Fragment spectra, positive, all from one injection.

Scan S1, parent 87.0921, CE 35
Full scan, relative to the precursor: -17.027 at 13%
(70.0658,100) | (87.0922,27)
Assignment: C4H11N2+; most likely C4H10N2 as [M+H]+. No structure assigned. Confidence 0.85. Eluted at 6.2 min.
Candidates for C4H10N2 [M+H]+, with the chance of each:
  2-methylprop-1-ene-1,1-diamine, CC(C)=C(N)N (0.11)
  1-imino-2-methylpropan-2-amine, CC(C)(N)C=N (0.04)
  but-3-ene-1,1-diamine, C=CCC(N)N (0.04)
  2-(methylideneamino)propan-2-amine, C=NC(C)(C)N (0.04)
  pyrrolidin-3-amine, NC1CCNC1 (0.03)
  something else (0.74)
Peaks:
  87.0922 = C4H11N2+ (precursor)
  70.0658 = C4H8N+ (NH3 lost)

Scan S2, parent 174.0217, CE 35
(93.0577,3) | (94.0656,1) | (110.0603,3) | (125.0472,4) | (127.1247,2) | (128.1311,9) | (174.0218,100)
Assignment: C6H8NO3S+; most likely C6H7NO3S as [M+H]+. No structure assigned. Confidence 0.87. Eluted at 6.3 min.
Candidates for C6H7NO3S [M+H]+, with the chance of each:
  Metanilic acid, Nc1cccc(S(=O)(=O)O)c1 (0.38)
  6-methylpyridine-3-sulfonic acid, Cc1ccc(S(=O)(=O)O)cn1 (0.07)
  Sulfanilic acid, Nc1ccc(S(=O)(=O)O)cc1 (0.07)
  something else (0.48)
Peaks:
  174.0218 = C6H8NO3S+ (precursor)
  125.0472 = C6H7NO2+•
  110.0603 = C6H8NO+ (O2S lost)
  94.0656 = C6H8N+ (SO3 lost)
  93.0577 = C6H7N+•

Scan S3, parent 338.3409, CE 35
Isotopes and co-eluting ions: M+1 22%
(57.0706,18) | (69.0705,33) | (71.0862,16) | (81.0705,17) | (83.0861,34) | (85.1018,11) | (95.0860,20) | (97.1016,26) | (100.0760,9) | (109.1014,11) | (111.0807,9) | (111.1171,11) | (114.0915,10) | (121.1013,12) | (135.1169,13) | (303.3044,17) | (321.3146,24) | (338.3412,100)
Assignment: C22H44NO+; most likely C22H43NO as [M+H]+. No structure assigned. Confidence 0.94. Eluted at 6.1 min.
Peaks:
  338.3412 = C22H44NO+ (precursor)
  303.3044 = C22H39+ (H2O + NH3 lost)
  135.1169 = C10H15+
  121.1013 = C9H13+
  114.0915 = C6H12NO+
  111.1171 = C8H15+
  111.0807 = C7H11O+
  109.1014 = C8H13+
  100.0760 = C5H10NO+
  97.1016 = C7H13+
  95.0860 = C7H11+
  85.1018 = C6H13+
  83.0861 = C6H11+
  81.0705 = C6H9+
  71.0862 = C5H11+
  69.0705 = C5H9+
  57.0706 = C4H9+

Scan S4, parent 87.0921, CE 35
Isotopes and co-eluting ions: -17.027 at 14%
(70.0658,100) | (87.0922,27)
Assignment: C4H11N2+; most likely C4H10N2 as [M+H]+. No structure assigned. Confidence 0.85. Eluted at 6.0 min.
Candidates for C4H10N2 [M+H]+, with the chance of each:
  2-methylprop-1-ene-1,1-diamine, CC(C)=C(N)N (0.11)
  1-imino-2-methylpropan-2-amine, CC(C)(N)C=N (0.04)
  but-3-ene-1,1-diamine, C=CCC(N)N (0.04)
  2-(methylideneamino)propan-2-amine, C=NC(C)(C)N (0.04)
  pyrrolidin-3-amine, NC1CCNC1 (0.03)
  something else (0.74)
Peaks:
  87.0922 = C4H11N2+ (precursor)
  70.0658 = C4H8N+ (NH3 lost)

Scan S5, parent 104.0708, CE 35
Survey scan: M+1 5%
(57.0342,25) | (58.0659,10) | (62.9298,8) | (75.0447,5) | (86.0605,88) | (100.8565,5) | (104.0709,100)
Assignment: [M+H]+ of C4H9NO2, probably 3-aminoisobutanoic acid, CC(CN)C(=O)O. Confidence 0.80. Eluted at 6.2 min.
Candidates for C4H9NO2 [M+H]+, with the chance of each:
  3-aminoisobutanoic acid, CC(CN)C(=O)O (0.80)
  something else (0.20)
Peaks:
  104.0709 = C4H10NO2+ (precursor)
  86.0605 = C4H8NO+ (H2O lost)
  75.0447 = C3H7O2+ (CH3N lost)
  58.0659 = C3H8N+ (CH2O2 lost)
  57.0342 = C3H5O+ (CH5NO lost)

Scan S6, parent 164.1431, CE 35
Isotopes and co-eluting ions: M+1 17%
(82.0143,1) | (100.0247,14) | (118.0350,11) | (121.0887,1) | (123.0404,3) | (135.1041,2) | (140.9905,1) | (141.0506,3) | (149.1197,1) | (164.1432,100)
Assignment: Best ion formula, uncertain: C11H18N+. Eluted at 6.0 min.

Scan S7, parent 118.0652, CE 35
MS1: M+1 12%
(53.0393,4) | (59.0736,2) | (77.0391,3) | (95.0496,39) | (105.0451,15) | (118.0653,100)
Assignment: Best ion formula, uncertain: C8H8N+. Eluted at 6.2 min.

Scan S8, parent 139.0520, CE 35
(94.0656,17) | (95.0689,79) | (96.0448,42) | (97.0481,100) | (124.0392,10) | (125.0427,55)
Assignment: Fragments with one fitting formula: 124.0392 C6H6NO2+, 96.0448 C5H6NO+. The spectrum may be mixed. Eluted at 6.3 min.

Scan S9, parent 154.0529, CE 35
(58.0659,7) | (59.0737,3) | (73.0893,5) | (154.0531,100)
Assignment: Best ion formula, uncertain: C4H12NO3S+. Confidence 0.78. Eluted at 6.1 min.
Candidates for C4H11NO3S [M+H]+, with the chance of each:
  trimethyl(sulfomethyl)azanium, C[N+](C)(C)CS(=O)(=O)[O-] (0.34)
  something else (0.66)
Peaks:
  154.0531 = C4H12NO3S+ (precursor)
  58.0659 = C3H8N+ (CH4O3S lost)

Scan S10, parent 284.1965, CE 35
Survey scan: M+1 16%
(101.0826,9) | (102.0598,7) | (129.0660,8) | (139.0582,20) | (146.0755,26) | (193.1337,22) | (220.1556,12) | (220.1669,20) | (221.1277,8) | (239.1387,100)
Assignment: Best ion formula, uncertain: C14H26N3O3+. This scan alone may not settle the call. Confidence 0.84. Eluted at 6.2 min.
Peaks:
  239.1387 = C12H19N2O3+ (C2H7N lost)
  220.1669 = C9H22N3O3+ (C5H4 lost)
  193.1337 = C11H17N2O+ (C3H9NO2 lost)
  129.0660 = C5H9N2O2+

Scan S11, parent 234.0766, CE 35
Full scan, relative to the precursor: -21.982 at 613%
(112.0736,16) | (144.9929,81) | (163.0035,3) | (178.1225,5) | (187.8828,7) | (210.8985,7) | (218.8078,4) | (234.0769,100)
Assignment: [M+Na]+ of C7H17NO4S; best candidate, uncertain: C[N+](C)(CCO)CCCS(=O)(=O)[O-]. Confidence 0.54. Eluted at 6.1 min.
Candidates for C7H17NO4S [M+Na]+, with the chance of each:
  C[N+](C)(CCO)CCCS(=O)(=O)[O-] (0.54)
  something else (0.46)
Peaks:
  234.0769 = C7H17NNaO4S+ (precursor)
  163.0035 = C3H8NaO4S+ (C4H9N lost)
  144.9929 = C3H6NaO3S+ (C4H11NO lost)
  112.0736 = C4H11NNaO+

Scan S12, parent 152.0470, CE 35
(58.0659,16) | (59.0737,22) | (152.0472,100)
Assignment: [M+K]+ of C6H11NO; best candidate, uncertain: Caprolactam, OC1=NCCCCC1. Another ion of the same compound would help confirm this. Confidence 0.67. Eluted at 6.0 min.
Peaks:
  152.0472 = C6H11KNO+ (precursor)
  58.0659 = C3H8N+ (C3H3KO lost)

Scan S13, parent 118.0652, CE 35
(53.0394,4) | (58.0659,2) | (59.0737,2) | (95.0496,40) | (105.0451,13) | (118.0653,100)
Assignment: Best ion formula, uncertain: C8H8N+. Eluted at 6.0 min.

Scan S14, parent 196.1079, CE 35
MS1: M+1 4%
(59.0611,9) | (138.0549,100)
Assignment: Best ion formula, uncertain: C9H14N3O2+. Confidence 0.81. Eluted at 6.3 min.
Peaks:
  138.0549 = C7H8NO2+ (C2H6N2 lost)
  59.0611 = C2H7N2+

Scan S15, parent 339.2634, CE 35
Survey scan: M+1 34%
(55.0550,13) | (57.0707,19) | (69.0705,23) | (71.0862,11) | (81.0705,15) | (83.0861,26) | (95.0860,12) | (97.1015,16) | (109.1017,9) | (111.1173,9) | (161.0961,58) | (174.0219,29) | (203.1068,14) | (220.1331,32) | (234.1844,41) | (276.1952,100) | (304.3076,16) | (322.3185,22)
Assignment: Fragments with one fitting formula: 111.1173 C8H15+, 109.1017 C8H13+, 97.1015 C7H13+, 95.0860 C7H11+, 83.0861 C6H11+, 81.0705 C6H9+, 69.0705 C5H9+. Eluted at 6.2 min.

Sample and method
Mass spectrometer: Q Exactive
Sample metadata: time: 48 hours; method: HILIC positive mode DDA; latitude and longitude as deposited: 48.15 N, 123.01 W; treatment: 13C7,15N-labelled homarine; material: marine particulate matter on filter; dose: 90 nM; setting: Puget Sound seawater, 8 m depth, summer
Dataset: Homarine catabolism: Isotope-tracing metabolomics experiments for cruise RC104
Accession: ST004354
